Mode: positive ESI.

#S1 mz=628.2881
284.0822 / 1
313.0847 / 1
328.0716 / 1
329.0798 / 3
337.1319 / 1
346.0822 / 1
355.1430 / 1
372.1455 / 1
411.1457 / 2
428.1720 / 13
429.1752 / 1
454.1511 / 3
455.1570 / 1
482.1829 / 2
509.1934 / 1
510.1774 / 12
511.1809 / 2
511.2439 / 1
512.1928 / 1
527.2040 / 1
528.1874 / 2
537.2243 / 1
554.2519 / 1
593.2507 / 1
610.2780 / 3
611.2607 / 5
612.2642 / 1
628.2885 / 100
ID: Precursor loses NH3 to 611.2607, H2O to 610.2780. Formula candidates: C32H42N3O10+, score 0.24. Retention time: 1.7 min.

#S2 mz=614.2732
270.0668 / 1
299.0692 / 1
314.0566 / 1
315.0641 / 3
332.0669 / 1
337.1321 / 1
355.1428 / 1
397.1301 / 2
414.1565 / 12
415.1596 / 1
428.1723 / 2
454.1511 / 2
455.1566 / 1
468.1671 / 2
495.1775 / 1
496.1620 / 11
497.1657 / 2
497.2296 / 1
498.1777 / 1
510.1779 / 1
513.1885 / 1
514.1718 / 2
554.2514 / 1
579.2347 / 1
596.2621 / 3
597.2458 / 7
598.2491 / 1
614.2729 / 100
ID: Precursor loses NH3 to 597.2458, H2O to 596.2621. Formula candidates: C31H40N3O10+, score 0.14. Retention time: 1.8 min.

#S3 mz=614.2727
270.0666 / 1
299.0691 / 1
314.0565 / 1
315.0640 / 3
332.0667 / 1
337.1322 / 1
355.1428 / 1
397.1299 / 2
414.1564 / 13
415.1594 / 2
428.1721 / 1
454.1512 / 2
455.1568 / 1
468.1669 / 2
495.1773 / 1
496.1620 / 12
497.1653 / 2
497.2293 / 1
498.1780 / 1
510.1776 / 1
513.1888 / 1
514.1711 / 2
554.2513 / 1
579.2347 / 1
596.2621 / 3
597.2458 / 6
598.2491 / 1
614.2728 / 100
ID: Precursor loses NH3 to 597.2458, H2O to 596.2621. Formula candidates: C31H40N3O10+, score 0.15. Retention time: 1.6 min.

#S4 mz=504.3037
100.0758 / 11 <C5H10NO+>
102.0914 / 3 <C5H12NO+>
119.1180 / 4 <C5H15N2O+>
140.0708 / 5 <C7H10NO2+>
154.0863 / 5 <C8H12NO2+>
168.0657 / 9 <C8H10NO3+>
169.0976 / 3
182.0813 / 8 <C9H12NO3+>
186.0763 / 48 <C8H12NO4+>
187.1079 / 42 <C8H15N2O3+>
200.0919 / 84 <C9H14NO4+>
201.0955 / 5
201.1235 / 27
245.0769 / 3
267.1345 / 7 <C13H19N2O4+>
269.1132 / 4 <C12H17N2O5+>
287.1239 / 12 <C12H19N2O6+>
301.1396 / 5 <C13H21N2O6+>
304.1869 / 7 <C13H26N3O5+>
305.2186 / 53 <C13H29N4O4+>
306.2225 / 5
319.2343 / 21 <C14H31N4O4+>
385.2449 / 11 <C18H33N4O5+>
386.1924 / 21 <C17H28N3O7+>
387.1959 / 3
468.3188 / 3
486.3266 / 3
504.3034 / 100 <C22H42N5O8+ precursor>
ID: C22H42N5O8+; most likely C22H41N5O8 as [M+H]+. No structure assigned. Retention time: 1.8 min.

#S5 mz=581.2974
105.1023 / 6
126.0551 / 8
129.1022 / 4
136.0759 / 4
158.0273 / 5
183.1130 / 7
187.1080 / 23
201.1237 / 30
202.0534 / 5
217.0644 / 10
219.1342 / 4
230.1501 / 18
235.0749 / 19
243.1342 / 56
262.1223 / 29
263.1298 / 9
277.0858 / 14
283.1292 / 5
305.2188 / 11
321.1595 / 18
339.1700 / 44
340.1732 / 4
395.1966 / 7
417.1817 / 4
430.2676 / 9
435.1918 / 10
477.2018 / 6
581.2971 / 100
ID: Small ions: 136.0759 C8H10NO+, 126.0551 C6H8NO2+, 105.1023 C4H13N2O+. Retention time: 1.6 min.

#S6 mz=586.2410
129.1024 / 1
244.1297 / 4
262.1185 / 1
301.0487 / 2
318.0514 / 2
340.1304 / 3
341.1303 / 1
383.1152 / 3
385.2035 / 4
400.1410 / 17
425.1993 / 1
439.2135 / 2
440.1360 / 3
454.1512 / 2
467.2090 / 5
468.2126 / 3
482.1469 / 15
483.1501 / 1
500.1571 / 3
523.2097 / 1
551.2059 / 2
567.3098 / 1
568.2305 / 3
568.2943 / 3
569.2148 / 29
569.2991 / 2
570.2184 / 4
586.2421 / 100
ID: Precursor loses NH3 to 569.2148. Formula candidates: C29H36N3O10+, score 0.39; C26H40N3O10S+, score 0.25. Retention time: 1.6 min.

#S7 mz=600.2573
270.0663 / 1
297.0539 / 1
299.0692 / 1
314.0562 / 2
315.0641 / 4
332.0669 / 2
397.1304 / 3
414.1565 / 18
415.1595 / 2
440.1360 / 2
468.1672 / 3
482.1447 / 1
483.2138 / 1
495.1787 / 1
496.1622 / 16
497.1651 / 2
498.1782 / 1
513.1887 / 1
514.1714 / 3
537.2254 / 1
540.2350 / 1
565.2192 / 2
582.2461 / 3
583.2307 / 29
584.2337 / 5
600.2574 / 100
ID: Precursor loses NH3 to 583.2307, H2O to 582.2461. Formula candidates: C30H38N3O10+, score 0.14. Retention time: 1.7 min.

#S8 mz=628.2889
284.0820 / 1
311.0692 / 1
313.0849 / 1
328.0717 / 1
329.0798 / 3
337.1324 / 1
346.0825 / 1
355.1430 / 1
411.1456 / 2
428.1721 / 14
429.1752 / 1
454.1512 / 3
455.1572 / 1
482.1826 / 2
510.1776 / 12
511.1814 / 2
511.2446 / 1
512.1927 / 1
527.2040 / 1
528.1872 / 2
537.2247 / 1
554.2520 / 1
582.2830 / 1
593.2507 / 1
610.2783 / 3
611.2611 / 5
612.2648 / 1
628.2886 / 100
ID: Precursor loses NH3 to 611.2611, H2O to 610.2783. Formula candidates: C32H42N3O10+, score 0.12. Retention time: 1.7 min.

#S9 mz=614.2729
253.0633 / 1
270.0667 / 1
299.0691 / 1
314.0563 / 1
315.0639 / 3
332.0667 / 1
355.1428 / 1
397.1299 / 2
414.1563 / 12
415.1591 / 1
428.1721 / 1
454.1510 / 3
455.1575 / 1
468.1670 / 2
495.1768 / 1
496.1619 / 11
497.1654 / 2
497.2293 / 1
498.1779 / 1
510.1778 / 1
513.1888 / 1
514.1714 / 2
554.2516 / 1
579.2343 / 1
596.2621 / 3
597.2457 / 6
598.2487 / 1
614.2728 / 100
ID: Precursor loses NH3 to 597.2457, H2O to 596.2621. Formula candidates: C31H40N3O10+, score 0.16. Retention time: 1.7 min.

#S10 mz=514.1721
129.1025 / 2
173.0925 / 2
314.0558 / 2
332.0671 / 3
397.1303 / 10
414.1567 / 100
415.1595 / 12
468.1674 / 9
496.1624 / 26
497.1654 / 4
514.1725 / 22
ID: Precursor loses H2O to 496.1624. Formula candidates: C23H28F3N3O5P+, score 0.16. Retention time: 1.8 min.

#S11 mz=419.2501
100.0393 / 3
102.0915 / 8 <C5H12NO+>
119.1181 / 9 <C5H15N2O+>
154.0864 / 5 <C8H12NO2+>
165.1025 / 6 <C9H13N2O+>
180.1133 / 5 <C9H14N3O+>
183.1132 / 2
201.1235 / 100
202.1271 / 5
219.1342 / 9 <C9H19N2O4+>
226.1189 / 10 <C10H16N3O3+>
283.1291 / 19
301.1397 / 65 <C13H21N2O6+>
302.1432 / 4
319.2343 / 90 <C14H31N4O4+>
320.2378 / 7
419.2505 / 27 <C18H35N4O7+ precursor>
ID: Tentatively bisucaberin B, NCCCCCN(O)C(=O)CCC(=O)NCCCCCN(O)C(=O)CCC(=O)O (C18H34N4O7, [M+H]+). Retention time: 1.7 min.
Ranked candidates for C18H34N4O7 [M+H]+: bisucaberin B, NCCCCCN(O)C(=O)CCC(=O)NCCCCCN(O)C(=O)CCC(=O)O (0.60); other (0.40)

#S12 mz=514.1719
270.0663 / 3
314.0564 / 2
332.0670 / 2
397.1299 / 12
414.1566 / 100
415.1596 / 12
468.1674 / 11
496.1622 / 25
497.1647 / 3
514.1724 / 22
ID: Precursor loses H2O to 496.1622, CH2O2 to 468.1674. Retention time: 1.6 min.

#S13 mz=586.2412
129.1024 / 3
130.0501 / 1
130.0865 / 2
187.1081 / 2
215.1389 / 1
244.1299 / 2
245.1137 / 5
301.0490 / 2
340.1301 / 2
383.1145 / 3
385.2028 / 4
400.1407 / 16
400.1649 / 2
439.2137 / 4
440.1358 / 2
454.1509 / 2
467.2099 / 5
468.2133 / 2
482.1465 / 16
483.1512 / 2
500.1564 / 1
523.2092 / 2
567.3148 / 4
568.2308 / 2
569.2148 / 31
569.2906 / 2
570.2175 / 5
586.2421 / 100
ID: Precursor loses NH3 to 569.2148. Formula candidates: C28H31F3N7O4+, score 0.76; C30H32N7O6+, score 0.23. If right, neutral C28H30F3N7O4, [M+H]+. Assuming C28H31F3N7O4+: assigned ions: 569.2148 C28H28F3N6O4+, 568.2308 C28H29F3N7O3+, 523.2092 C27H26F3N6O2+, 467.2099 C25H28FN4O4+, 383.1145 C19H16FN4O4+, 215.1389 C10H19N2O3+, 187.1081 C8H15N2O3+, 130.0865 C6H12NO2+, 130.0501 C5H8NO3+, 129.1024 C6H13N2O+. Retention time: 1.7 min.

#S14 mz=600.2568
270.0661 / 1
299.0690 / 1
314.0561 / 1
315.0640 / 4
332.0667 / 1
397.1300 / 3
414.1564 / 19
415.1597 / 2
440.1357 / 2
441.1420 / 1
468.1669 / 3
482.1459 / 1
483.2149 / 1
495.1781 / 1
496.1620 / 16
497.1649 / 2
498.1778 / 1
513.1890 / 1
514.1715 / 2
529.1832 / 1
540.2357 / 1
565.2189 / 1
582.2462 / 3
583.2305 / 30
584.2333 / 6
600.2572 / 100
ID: Precursor loses NH3 to 583.2305, H2O to 582.2462. Formula candidates: C30H38N3O10+, score 0.21. Retention time: 1.6 min.

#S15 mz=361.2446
100.0395 / 3
102.0914 / 8 <C5H12NO+>
105.1024 / 2
116.0708 / 2
119.1181 / 4
121.0649 / 6 <C8H9O+>
129.1024 / 3
138.0914 / 4
144.1021 / 6 <C7H14NO2+>
154.0863 / 4
158.1179 / 2
161.1286 / 4 <C7H17N2O2+>
165.1025 / 9 <C9H13N2O+>
180.1020 / 6 <C10H14NO2+>
181.1054 / 5
183.1129 / 3
187.1078 / 3
201.1236 / 81
202.1270 / 5
243.1342 / 100 <C11H19N2O4+>
244.1381 / 7
252.0322 / 2
257.1498 / 28 <C12H21N2O4+>
258.1533 / 2
361.2449 / 51 <C16H33N4O5+ precursor>
ID: Likely CC(=O)N(O)CCCCCNC(=O)CCC(=O)N(O)CCCCCN (C16H32N4O5, [M+H]+). Retention time: 1.6 min.
Ranked candidates for C16H32N4O5 [M+H]+: CC(=O)N(O)CCCCCNC(=O)CCC(=O)N(O)CCCCCN (0.74); other (0.26)

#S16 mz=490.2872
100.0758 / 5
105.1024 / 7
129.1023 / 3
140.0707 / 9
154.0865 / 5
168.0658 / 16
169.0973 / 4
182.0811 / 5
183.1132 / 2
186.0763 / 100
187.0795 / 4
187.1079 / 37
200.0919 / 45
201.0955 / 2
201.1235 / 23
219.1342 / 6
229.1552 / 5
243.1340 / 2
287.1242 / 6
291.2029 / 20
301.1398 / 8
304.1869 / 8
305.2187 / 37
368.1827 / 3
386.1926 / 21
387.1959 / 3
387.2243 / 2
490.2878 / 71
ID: Small ions: 168.0658 C8H10NO3+, 140.0707 C7H10NO2+, 105.1024 C4H13N2O+. Formula candidates: C21H40N5O8+, score 0.16. Retention time: 1.6 min.

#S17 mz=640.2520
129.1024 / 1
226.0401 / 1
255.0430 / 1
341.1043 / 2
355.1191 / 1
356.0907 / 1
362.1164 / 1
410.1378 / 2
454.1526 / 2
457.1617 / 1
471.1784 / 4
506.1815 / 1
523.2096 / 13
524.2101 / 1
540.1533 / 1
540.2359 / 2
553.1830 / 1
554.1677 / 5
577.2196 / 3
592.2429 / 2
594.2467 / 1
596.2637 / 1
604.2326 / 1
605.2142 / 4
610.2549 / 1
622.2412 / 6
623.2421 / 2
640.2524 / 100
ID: Precursor loses H2O to 622.2412, H2O + NH3 to 605.2142, CH2O2 to 594.2467. Small ions: 129.1024 C6H13N2O+. Formula candidates: C29H42N3O11S+, score 0.09. Retention time: 1.7 min.

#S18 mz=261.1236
100.0394 / 13 <C4H6NO2+>
102.0914 / 25 <C5H12NO+>
103.0947 / 2
107.0492 / 7 <C7H7O+>
112.0394 / 3 <C5H6NO2+>
119.1180 / 5
120.0808 / 2
122.0965 / 2
130.0864 / 2
136.0758 / 51 <C8H10NO+>
137.0790 / 2
137.1074 / 3 <C8H13N2+>
138.0914 / 4 <C8H12NO+>
140.0707 / 2
144.1020 / 3
147.0442 / 4 <C9H7O2+>
154.0738 / 2
154.0864 / 8 <C8H12NO2+>
155.0816 / 9 <C7H11N2O2+>
165.1024 / 7 <C9H13N2O+>
168.1021 / 1
187.1078 / 3
201.1235 / 53
202.1270 / 7
219.1341 / 4
233.1286 / 10 <C13H17N2O2+>
243.1341 / 9
261.1236 / 100 <C14H17N2O3+ precursor>
ID: Composition C14H17N2O3+; not identified further. Retention time: 1.6 min.

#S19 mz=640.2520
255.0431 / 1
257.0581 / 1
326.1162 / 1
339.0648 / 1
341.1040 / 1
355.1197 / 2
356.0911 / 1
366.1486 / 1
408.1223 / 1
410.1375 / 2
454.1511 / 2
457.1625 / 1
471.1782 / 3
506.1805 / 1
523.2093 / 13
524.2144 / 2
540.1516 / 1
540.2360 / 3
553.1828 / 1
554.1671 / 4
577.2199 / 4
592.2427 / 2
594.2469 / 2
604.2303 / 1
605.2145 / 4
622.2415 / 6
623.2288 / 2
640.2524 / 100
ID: Precursor loses H2O to 622.2415, H2O + NH3 to 605.2145, CH2O2 to 594.2469. Formula candidates: C35H39NNaO9+, score 0.37; C32H38N3O11+, score 0.08. Retention time: 1.8 min.

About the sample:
Source: Streptomyces sp.
Mass spectrometer: Q Exactive
Medium: ISP-2 agar
Extract: methanol
Material: culture extract
Method: C18 reversed phase, positive mode DDA, Q Exactive
Time: 14 days
Study: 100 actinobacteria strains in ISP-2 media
